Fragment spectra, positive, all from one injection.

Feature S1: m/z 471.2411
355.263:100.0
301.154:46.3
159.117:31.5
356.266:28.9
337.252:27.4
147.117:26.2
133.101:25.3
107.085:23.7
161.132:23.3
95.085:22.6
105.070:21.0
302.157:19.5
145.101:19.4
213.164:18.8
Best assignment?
Best ion formula, uncertain: C24H39O7S+. RT = 3.7 min.
Assigned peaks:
95.085 C7H11+
105.070 C8H9+
107.085 C8H11+
133.101 C10H13+
145.101 C11H13+
147.117 C11H15+
159.117 C12H15+
161.132 C12H17+
213.164 C16H21+

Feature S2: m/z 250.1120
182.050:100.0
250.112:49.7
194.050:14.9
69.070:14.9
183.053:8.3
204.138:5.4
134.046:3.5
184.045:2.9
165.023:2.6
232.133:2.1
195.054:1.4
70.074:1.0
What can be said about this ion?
Tentatively N-(3-methylbut-2-enyl)-2-methylsulfanyl-7H-purin-6-amine, CSc1nc(NCC=C(C)C)c2[nH]cnc2n1 (C11H15N5S, [M+H]+). Likely class: Imidazopyrimidines. RT = 3.7 min.
Possible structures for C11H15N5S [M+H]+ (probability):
N-(3-methylbut-2-enyl)-2-methylsulfanyl-7H-purin-6-amine, CSc1nc(NCC=C(C)C)c2[nH]cnc2n1: 0.69
something else: 0.31
Assigned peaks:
69.070 C5H9+
182.050 C6H8N5S+ (loss of C5H8)
194.050 C7H8N5S+ (loss of C4H8)
250.112 C11H16N5S+ precursor

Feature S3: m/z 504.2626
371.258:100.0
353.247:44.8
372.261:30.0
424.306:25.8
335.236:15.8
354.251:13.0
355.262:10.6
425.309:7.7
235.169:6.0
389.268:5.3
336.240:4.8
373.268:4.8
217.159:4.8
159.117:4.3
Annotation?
Best ion formula, uncertain: C24H42NO8S+. RT = 3.7 min

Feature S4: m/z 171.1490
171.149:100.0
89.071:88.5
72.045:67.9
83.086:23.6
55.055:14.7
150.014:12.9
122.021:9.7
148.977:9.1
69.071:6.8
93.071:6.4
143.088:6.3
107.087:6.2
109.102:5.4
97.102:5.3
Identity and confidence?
Tentatively 3-Cyclohexyl-1,1-dimethylurea, CN(C)C(=O)NC1CCCCC1 (C9H18N2O, [M+H]+). RT = 3.7 min.
Possible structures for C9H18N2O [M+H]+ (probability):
3-Cyclohexyl-1,1-dimethylurea, CN(C)C(=O)NC1CCCCC1: 0.62
something else: 0.38
Assigned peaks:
55.055 C4H7+
69.071 C5H9+
72.045 C3H6NO+ (loss of C6H13N)
83.086 C6H11+ (loss of C3H8N2O)
89.071 C3H9N2O+ (loss of C6H10)
93.071 C7H9+ (loss of C2H10N2O)
97.102 C7H13+ (loss of C2H6N2O)
107.087 C8H11+ (loss of CH8N2O)
109.102 C8H13+ (loss of CH6N2O)
171.149 C9H19N2O+ precursor

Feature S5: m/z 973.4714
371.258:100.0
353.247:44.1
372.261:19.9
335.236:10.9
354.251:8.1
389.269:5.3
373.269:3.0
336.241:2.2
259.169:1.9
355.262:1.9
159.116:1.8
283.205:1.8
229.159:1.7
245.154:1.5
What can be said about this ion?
Best ion formula, uncertain: C48H77O16S2+. Likely class: Steroids and steroid derivatives. This ion alone may not settle the call. RT = 3.7 min.
Assigned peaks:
335.236 C24H31O+
353.247 C24H33O2+
371.258 C24H35O3+
389.269 C24H37O4+

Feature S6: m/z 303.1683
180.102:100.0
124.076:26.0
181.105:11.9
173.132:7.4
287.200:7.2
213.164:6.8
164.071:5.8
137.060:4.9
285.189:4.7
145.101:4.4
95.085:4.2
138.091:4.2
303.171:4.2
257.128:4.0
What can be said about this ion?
Best ion formula, uncertain: C17H23N2O3+. RT = 3.7 min.
Assigned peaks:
95.085 C7H11+
124.076 C7H10NO+
137.060 C8H9O2+
138.091 C8H12NO+
145.101 C11H13+
164.071 C9H10NO2+
173.132 C13H17+
180.102 C10H14NO2+
213.164 C16H21+ (loss of CH2N2O3)
303.171 C17H23N2O3+ precursor

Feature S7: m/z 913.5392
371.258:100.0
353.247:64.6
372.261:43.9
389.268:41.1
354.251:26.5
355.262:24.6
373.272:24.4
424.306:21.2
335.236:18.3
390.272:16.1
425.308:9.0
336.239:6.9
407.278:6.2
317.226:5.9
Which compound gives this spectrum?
Unassigned. RT = 3.7 min

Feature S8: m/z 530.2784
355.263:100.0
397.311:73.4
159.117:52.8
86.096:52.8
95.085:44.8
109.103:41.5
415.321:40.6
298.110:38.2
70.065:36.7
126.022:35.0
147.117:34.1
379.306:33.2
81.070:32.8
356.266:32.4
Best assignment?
Best ion formula, uncertain: C22H44NO13+. This spectrum alone may not be enough to confirm it. RT = 3.7 min

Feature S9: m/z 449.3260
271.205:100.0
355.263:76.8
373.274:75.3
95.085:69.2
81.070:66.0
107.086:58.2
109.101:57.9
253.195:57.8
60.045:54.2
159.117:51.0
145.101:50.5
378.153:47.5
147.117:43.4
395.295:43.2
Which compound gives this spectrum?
Neutral losses: 3 H2O to 395.295. Fragments with one fitting formula: 159.117 C12H15+, 147.117 C11H15+, 145.101 C11H13+, 109.101 C8H13+, 107.086 C8H11+, 95.085 C7H11+, 81.070 C6H9+, 60.045 C2H6NO+. RT = 3.7 min

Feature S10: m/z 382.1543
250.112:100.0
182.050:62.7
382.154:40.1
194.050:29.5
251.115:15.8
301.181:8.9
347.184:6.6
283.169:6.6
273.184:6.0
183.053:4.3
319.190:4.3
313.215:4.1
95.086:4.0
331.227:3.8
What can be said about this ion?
[M+H]+ of C16H23N5O4S, probably CSc1nc(NCC=C(C)C)c2ncn(C3OC(CO)C(O)C3O)c2n1. Likely class: Purine nucleosides. RT = 3.7 min.
Possible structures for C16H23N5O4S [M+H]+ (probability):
CSc1nc(NCC=C(C)C)c2ncn(C3OC(CO)C(O)C3O)c2n1: 0.72
something else: 0.28
Assigned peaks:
95.086 C7H11+
182.050 C6H8N5S+
194.050 C7H8N5S+
250.112 C11H16N5S+ (piece *n1cnc2c(NCC=C(C)C)nc(SC)nc21)
382.154 C16H24N5O4S+ precursor

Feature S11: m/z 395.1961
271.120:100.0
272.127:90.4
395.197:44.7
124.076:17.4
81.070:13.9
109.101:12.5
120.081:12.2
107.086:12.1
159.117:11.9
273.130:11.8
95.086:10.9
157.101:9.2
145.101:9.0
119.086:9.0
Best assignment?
Best ion formula, uncertain: C23H27N2O4+. RT = 3.7 min.
Assigned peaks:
81.070 C6H9+
95.086 C7H11+
107.086 C8H11+
109.101 C8H13+
119.086 C9H11+
120.081 C8H10N+
124.076 C7H10NO+
145.101 C11H13+
157.101 C12H13+
159.117 C12H15+
271.120 C16H17NO3+•
272.127 C16H18NO3+
395.197 C23H27N2O4+ precursor

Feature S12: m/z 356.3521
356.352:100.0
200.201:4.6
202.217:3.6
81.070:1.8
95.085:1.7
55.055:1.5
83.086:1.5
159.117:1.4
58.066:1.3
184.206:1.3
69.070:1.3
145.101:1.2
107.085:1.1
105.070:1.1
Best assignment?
Best ion formula, uncertain: C22H46NO2+. RT = 3.8 min.
Assigned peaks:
55.055 C4H7+
58.066 C3H8N+
69.070 C5H9+
81.070 C6H9+
83.086 C6H11+
95.085 C7H11+
105.070 C8H9+
107.085 C8H11+
184.206 C12H26N+
200.201 C12H26NO+
202.217 C12H28NO+
356.352 C22H46NO2+ precursor

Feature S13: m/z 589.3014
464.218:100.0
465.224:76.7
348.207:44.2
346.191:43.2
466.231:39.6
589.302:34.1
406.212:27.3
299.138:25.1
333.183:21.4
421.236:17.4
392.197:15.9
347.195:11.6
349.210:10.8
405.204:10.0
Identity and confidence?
C33H41N4O6+; most likely C33H40N4O6 as [M+H]+. No structure assigned. RT = 3.8 min.
Possible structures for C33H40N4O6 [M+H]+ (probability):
CC=C1C(=CC2=NC(=Cc3[nH]c(CC4NC(=O)C(CC)=C4C)c(C)c3CCC(=O)O)C(CCC(=O)O)=C2C)NC(=O)C1C (in silico): 0.10
something else: 0.90
Assigned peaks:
299.138 C17H19N2O3+
346.191 C22H24N3O+
348.207 C22H26N3O+
392.197 C23H26N3O3+
406.212 C24H28N3O3+
464.218 C26H30N3O5+
465.224 C28H33O6+
466.231 C26H32N3O5+
589.302 C33H41N4O6+ precursor

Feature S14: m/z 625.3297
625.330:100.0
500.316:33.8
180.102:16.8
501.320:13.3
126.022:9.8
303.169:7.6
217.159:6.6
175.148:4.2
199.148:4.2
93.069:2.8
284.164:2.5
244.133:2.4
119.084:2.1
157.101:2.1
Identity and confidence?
Fragments with one fitting formula: 157.101 C12H13+. RT = 3.8 min

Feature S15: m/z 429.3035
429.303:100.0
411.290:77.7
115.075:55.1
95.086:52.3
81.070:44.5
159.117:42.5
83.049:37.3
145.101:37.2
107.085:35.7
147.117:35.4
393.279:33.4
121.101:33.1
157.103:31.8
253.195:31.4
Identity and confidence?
Fragments with one fitting formula: 159.117 C12H15+, 147.117 C11H15+, 145.101 C11H13+, 121.101 C9H13+, 107.085 C8H11+, 95.086 C7H11+, 81.070 C6H9+. RT = 3.8 min

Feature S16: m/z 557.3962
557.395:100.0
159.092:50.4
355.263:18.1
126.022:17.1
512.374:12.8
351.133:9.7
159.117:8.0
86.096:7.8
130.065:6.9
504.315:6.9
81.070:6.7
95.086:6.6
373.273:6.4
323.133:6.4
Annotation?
Ranked ion formulas (unconfirmed): C33H53N2O5+ (82% of fragment height). Neutral losses: CH3NO to 512.374. Fragments with one fitting formula: 159.117 C12H15+, 130.065 C9H8N+, 95.086 C7H11+, 86.096 C5H12N+, 81.070 C6H9+. Possible markers: 86.096 (leucine or isoleucine immonium). RT = 3.8 min

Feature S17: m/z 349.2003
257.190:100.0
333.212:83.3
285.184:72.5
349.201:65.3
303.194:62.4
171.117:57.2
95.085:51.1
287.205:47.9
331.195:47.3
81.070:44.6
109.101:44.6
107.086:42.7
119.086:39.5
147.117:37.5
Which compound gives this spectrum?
Neutral losses: CH2O2 to 303.194, CH2O2 + H2O to 285.184. Fragments with one fitting formula: 171.117 C13H15+, 147.117 C11H15+, 119.086 C9H11+, 109.101 C8H13+, 107.086 C8H11+, 95.085 C7H11+, 81.070 C6H9+. RT = 3.8 min

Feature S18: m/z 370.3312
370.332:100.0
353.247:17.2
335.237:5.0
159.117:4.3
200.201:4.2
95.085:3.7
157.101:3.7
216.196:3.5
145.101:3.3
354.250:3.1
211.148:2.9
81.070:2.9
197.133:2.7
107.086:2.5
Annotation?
Fragments with one fitting formula: 159.117 C12H15+, 157.101 C12H13+, 145.101 C11H13+, 107.086 C8H11+, 95.085 C7H11+, 81.070 C6H9+. RT = 3.8 min

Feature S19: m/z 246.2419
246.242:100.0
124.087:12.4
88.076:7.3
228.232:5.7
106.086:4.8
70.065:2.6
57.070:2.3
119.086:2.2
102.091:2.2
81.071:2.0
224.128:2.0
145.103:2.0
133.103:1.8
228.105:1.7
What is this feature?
Ion formula C14H32NO2+; adduct and structure open. RT = 3.8 min

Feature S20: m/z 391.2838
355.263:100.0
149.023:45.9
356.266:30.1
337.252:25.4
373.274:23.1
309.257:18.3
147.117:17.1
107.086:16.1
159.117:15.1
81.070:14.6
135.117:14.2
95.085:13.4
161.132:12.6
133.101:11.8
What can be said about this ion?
[M+H]+ of C24H38O4; probably 12-Ketolithocholic acid, CC(CCC(=O)O)C1CCC2C3CCC4CC(O)CCC4(C)C3CC(=O)C12C or a near isomer. Likely class: Steroids and steroid derivatives. RT = 3.8 min.
Possible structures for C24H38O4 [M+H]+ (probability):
12-Ketolithocholic acid, CC(CCC(=O)O)C1CCC2C3CCC4CC(O)CCC4(C)C3CC(=O)C12C: 0.28
3beta-Hydroxy-11-oxo-5beta-cholan-24-oic Acid, CC(CCC(=O)O)C1CCC2C3CCC4CC(O)CCC4(C)C3C(=O)CC12C: 0.12
3alpha,7beta-Dihydroxy-5beta-chol-22-en-24-oic Acid, CC(C=CC(=O)O)C1CCC2C3C(O)CC4CC(O)CCC4(C)C3CCC12C: 0.06
7beta-Hydroxy-12-oxo-5beta-cholan-24-oic Acid, CC(CCC(=O)O)C1CCC2C3C(O)CC4CCCCC4(C)C3CC(=O)C12C: 0.05
something else: 0.49
Assigned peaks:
81.070 C6H9+
95.085 C7H11+
107.086 C8H11+
133.101 C10H13+
135.117 C10H15+
147.117 C11H15+
149.023 C8H5O3+
159.117 C12H15+
161.132 C12H17+
309.257 C23H33+ (loss of CH6O4)
337.252 C24H33O+ (loss of 3 H2O)
355.263 C24H35O2+ (loss of 2 H2O)
373.274 C24H37O3+ (loss of H2O)

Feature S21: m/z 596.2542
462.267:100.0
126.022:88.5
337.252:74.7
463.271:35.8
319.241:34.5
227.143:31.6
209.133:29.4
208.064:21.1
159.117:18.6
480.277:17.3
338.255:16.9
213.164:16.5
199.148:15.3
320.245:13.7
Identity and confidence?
Tentatively 3-Sulfocholyltaurine, CC(CCC(=O)NCCS(=O)(=O)O)C1CCC2C3C(O)CC4CC(OS(=O)(=O)O)CCC4(C)C3CC(O)C12C or a related isomer (C26H45NO10S2, [M+H]+). Likely class: Steroids and steroid derivatives. RT = 3.8 min.
Possible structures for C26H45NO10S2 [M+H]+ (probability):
3-Sulfocholyltaurine, CC(CCC(=O)NCCS(=O)(=O)O)C1CCC2C3C(O)CC4CC(OS(=O)(=O)O)CCC4(C)C3CC(O)C12C: 0.40
CC(CCC(=O)NCCS(=O)(=O)O)C1CCC2C3C(OS(=O)(=O)O)CC4CC(O)CCC4(C)C3CC(O)C12C: 0.13
CC(CCC(=O)NCCS(=O)(=O)O)C1CCC2C3C(OS(=O)(=O)O)C(O)C4CC(O)CCC4(C)C3CCC12C: 0.06
something else: 0.41
Assigned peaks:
126.022 C2H8NO3S+
159.117 C12H15+
199.148 C15H19+
208.064 C7H14NO4S+
209.133 C16H17+
213.164 C16H21+
227.143 C16H19O+
319.241 C24H31+
337.252 C24H33O+

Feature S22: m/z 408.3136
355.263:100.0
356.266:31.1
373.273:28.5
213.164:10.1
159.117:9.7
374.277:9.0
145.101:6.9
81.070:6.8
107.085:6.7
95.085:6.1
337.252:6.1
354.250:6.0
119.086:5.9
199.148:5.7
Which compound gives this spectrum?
Tentatively 7alpha-hydroxy-3-oxo-5beta-cholan-24-oate, CC(CCC(=O)O)C1CCC2C3C(O)CC4CC(=O)CCC4(C)C3CCC12C or a related isomer (C24H38O4, [M+NH4]+). Likely class: Steroids and steroid derivatives. This scan alone may not settle the call. RT = 3.8 min.
Possible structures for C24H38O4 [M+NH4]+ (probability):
Apocholic acid, CC(CCC(=O)O)C1CCC2=C3CCC4CC(O)CCC4(C)C3CC(O)C21C: 0.28
7alpha-hydroxy-3-oxo-5beta-cholan-24-oate, CC(CCC(=O)O)C1CCC2C3C(O)CC4CC(=O)CCC4(C)C3CCC12C: 0.09
something else: 0.63
Assigned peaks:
81.070 C6H9+
95.085 C7H11+
107.085 C8H11+
119.086 C9H11+
145.101 C11H13+
159.117 C12H15+
199.148 C15H19+
213.164 C16H21+
337.252 C24H33O+ (loss of H9NO3)
355.263 C24H35O2+ (loss of 2 H2O + NH3)
373.273 C24H37O3+ (loss of H2O + NH3)

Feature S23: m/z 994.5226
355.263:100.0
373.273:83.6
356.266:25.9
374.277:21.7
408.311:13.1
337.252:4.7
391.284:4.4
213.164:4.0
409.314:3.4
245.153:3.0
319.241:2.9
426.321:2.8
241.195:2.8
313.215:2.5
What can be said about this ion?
Best ion formula, uncertain: C48H84NO16S2+. This ion alone may not settle the call. RT = 3.8 min.
Assigned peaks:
213.164 C16H21+
337.252 C24H33O+
355.263 C24H35O2+
373.273 C24H37O3+
391.284 C24H39O4+
408.311 C24H42NO4+

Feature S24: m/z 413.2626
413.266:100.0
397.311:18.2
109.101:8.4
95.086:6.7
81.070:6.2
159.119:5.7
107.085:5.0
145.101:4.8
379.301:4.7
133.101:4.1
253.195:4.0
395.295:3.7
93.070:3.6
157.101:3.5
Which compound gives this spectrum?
C24H38NaO4+; most likely C24H38O4 as [M+Na]+. No structure assigned. RT = 3.8 min.
Possible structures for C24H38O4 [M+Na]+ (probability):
Apocholic acid, CC(CCC(=O)O)C1CCC2=C3CCC4CC(O)CCC4(C)C3CC(O)C21C: 0.18
CC(CCC(=O)O)C1CCC2C3CC(=O)C4CC(O)CCC4(C)C3CCC12C: 0.10
3a,7k-chenodeoxy-cholic-acid, CC(CCC(=O)O)C1CCC2C3C(=O)CC4CC(O)CCC4(C)C3CCC12C: 0.08
3beta-Hydroxy-11-oxo-5beta-cholan-24-oic Acid, CC(CCC(=O)O)C1CCC2C3CCC4CC(O)CCC4(C)C3C(=O)CC12C: 0.03
something else: 0.61
Assigned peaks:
81.070 C6H9+
93.070 C7H9+
95.086 C7H11+
107.085 C8H11+
109.101 C8H13+
133.101 C10H13+
145.101 C11H13+
157.101 C12H13+
413.266 C24H38NaO4+ precursor

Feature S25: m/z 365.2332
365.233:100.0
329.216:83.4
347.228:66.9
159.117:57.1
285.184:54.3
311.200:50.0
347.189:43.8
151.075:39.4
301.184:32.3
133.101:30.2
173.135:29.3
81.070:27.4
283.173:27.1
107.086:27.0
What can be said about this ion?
Best ion formula, uncertain: C21H33O5+. RT = 3.8 min.
Assigned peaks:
81.070 C6H9+
107.086 C8H11+
133.101 C10H13+
151.075 C9H11O2+
159.117 C12H15+
285.184 C19H25O2+ (loss of C2H8O3)
311.200 C21H27O2+ (loss of 3 H2O)
365.233 C21H33O5+ precursor

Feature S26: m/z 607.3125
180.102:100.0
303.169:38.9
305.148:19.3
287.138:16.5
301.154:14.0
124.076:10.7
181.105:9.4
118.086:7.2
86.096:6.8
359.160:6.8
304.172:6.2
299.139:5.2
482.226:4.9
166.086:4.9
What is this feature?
Best ion formula, uncertain: C33H43N4O7+. Likely class: Tetrapyrroles and derivatives. RT = 3.8 min.
Assigned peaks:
86.096 C5H12N+
118.086 C5H12NO2+
124.076 C7H10NO+
166.086 C9H12NO2+
180.102 C10H14NO2+
287.138 C16H19N2O3+
299.139 C17H19N2O3+
301.154 C17H21N2O3+
303.169 C17H23N2O3+
305.148 C16H21N2O4+
359.160 C19H23N2O5+
482.226 C26H32N3O6+

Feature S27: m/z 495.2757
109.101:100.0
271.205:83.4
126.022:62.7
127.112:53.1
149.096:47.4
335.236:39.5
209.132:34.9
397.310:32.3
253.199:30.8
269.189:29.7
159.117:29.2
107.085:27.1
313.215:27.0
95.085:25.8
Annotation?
Fragments with one fitting formula: 159.117 C12H15+, 109.101 C8H13+, 107.085 C8H11+, 95.085 C7H11+. RT = 3.8 min

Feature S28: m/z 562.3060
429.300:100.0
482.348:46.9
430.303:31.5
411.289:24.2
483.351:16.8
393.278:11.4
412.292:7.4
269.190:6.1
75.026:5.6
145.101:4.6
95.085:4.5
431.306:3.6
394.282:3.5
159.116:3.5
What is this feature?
Best ion formula, uncertain: C27H48NO9S+. RT = 3.8 min

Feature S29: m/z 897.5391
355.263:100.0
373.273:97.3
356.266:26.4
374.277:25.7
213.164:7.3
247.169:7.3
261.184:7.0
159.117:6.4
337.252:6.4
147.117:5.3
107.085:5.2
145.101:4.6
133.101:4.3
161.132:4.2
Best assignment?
Fragments with one fitting formula: 159.117 C12H15+, 147.117 C11H15+, 107.085 C8H11+. RT = 3.8 min

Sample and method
Organism or sample type: Mus musculus
Mass spectrometer: Q-Exactive
Preparation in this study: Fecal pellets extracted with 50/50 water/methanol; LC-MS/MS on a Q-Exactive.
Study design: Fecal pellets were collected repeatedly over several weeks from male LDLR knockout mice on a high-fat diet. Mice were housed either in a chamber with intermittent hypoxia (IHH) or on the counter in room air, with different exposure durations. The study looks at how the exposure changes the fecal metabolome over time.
Run details: time: collection 13; medium: high-fat diet; material: feces; treatment: room air control; latitude and longitude as deposited: 32.84 N, 117.26 W; genotype: LDLR knockout; cage: 8; extract: 50/50 water/methanol; setting: On counter; dose: 6 weeks
Project: Mouse Fecal Metabolites
Tags: Mouse, Fecal, Feces
